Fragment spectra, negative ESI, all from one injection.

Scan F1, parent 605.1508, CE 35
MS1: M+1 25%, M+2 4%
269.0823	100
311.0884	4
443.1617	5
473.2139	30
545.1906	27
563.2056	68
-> Best ion formula, uncertain: C28H29O15-. A better scan would help confirm this. Some main peaks are unassigned, so the spectrum may be mixed. It comes off at 4082 s.

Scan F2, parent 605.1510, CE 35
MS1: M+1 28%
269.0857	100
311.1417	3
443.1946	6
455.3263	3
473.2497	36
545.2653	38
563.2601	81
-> Ion formula C28H29O15-; adduct and structure open. A better scan would help confirm this. Some main peaks are unassigned, so the spectrum may be mixed. It comes off at 4055 s.

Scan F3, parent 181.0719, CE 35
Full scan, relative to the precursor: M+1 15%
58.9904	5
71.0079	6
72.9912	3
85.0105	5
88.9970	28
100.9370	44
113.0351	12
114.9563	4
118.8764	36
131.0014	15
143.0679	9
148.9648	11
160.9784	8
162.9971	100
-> Best ion formula, uncertain: C6H13O6-. A better scan would help confirm this. Some main peaks are unassigned, so the spectrum may be mixed. It comes off at 4020 s.

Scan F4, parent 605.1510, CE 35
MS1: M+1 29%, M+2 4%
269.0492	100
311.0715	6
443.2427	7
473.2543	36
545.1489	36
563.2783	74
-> Best ion formula, uncertain: C28H29O15-. It comes off at 4167 s.

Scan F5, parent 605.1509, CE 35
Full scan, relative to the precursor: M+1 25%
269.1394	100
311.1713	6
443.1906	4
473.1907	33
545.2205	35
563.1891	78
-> Ion formula C28H29O15-; adduct and structure open. A better scan would help confirm this. Some main peaks are unassigned, so the spectrum may be mixed. It comes off at 4025 s.

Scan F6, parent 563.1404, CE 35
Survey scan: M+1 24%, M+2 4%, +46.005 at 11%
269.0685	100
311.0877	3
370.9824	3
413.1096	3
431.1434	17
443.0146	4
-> Best ion formula, uncertain: C26H27O14-. A better scan would help confirm this. It comes off at 4078 s.

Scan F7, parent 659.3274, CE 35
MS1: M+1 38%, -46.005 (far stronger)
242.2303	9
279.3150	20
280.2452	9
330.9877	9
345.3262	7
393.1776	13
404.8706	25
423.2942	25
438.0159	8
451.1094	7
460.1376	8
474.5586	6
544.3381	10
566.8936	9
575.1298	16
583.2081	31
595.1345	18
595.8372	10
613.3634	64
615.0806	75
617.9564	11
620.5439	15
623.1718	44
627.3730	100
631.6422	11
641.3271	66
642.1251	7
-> Best ion formula, uncertain: C32H51O14-. This ion alone may not settle the call. Some main peaks are unassigned, so the spectrum may be mixed. It comes off at 4198 s.

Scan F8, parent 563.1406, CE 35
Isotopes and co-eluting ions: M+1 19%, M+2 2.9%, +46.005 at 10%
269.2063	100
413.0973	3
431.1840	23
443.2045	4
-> Ion formula C26H27O14-; adduct and structure open. A better scan would help confirm this. Some main peaks are unassigned, so the spectrum may be mixed. It comes off at 4050 s.

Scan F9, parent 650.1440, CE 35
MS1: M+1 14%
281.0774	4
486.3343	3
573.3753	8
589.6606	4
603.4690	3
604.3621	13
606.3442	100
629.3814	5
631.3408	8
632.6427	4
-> Best ion formula, uncertain: C29H29O17-. What was isolated is the M+1 isotope of that ion. It comes off at 4119 s.

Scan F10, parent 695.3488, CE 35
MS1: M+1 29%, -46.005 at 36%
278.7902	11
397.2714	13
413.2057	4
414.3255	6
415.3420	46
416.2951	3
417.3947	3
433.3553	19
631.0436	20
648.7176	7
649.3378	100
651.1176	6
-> Best ion formula, uncertain: C32H55O16-. A better scan would help confirm this. It comes off at 4157 s.

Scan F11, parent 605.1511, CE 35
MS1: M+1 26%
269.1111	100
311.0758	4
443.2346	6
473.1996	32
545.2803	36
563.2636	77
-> Ion formula C28H29O15-; adduct and structure open. A better scan would help confirm this. Some main peaks are unassigned, so the spectrum may be mixed. It comes off at 4198 s.

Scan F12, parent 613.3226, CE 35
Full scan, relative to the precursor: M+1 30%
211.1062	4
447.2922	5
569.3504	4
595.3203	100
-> Ion formula C31H49O12-; adduct and structure open. A better scan would help confirm this. It comes off at 4179 s.

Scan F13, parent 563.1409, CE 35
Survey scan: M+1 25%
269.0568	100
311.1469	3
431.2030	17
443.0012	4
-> Best ion formula, uncertain: C26H27O14-. This ion alone may not settle the call. Some main peaks are unassigned, so the spectrum may be mixed. It comes off at 4005 s.

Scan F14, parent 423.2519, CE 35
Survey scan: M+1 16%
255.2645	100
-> Best ion formula, uncertain: C20H40O7P-. A better scan would help confirm this. Some main peaks are unassigned, so the spectrum may be mixed. It comes off at 4045 s.

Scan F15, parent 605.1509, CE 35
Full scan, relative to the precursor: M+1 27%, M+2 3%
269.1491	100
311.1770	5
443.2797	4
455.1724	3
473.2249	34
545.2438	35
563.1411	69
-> Best ion formula, uncertain: C28H29O15-. A better scan would help confirm this. Some main peaks are unassigned, so the spectrum may be mixed. It comes off at 4220 s.

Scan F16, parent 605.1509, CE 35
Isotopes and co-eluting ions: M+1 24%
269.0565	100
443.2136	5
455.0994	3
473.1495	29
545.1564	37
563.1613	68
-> Ion formula C28H29O15-; adduct and structure open. A better scan would help confirm this. Some main peaks are unassigned, so the spectrum may be mixed. It comes off at 4112 s.

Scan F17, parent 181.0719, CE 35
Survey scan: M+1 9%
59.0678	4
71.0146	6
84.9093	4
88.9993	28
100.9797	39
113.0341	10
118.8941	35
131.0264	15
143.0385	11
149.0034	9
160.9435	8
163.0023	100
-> Ion formula C6H13O6-; adduct and structure open. A better scan would help confirm this. Some main peaks are unassigned, so the spectrum may be mixed. It comes off at 4048 s.

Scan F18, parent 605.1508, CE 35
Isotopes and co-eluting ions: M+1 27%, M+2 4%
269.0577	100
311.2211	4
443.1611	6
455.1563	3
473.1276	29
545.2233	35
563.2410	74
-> Best ion formula, uncertain: C28H29O15-. A better scan would help confirm this. Some main peaks are unassigned, so the spectrum may be mixed. It comes off at 4137 s.

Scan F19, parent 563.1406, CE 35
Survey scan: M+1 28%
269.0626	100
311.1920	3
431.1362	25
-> Best ion formula, uncertain: C26H27O14-. A better scan would help confirm this. It comes off at 4134 s.

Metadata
Listed for the study as a whole: Petroselinum crispum, blank sample
Mass spectrometer: LTQ-FT (Thermo Fisher Scientific)
Sample metadata: cultivar: Paramount; tissue: shoot; treatment: greenhouse grown, 34S labeled; organism: Petroselinum crispum
Study: LC-MS analysis of parsley
Repository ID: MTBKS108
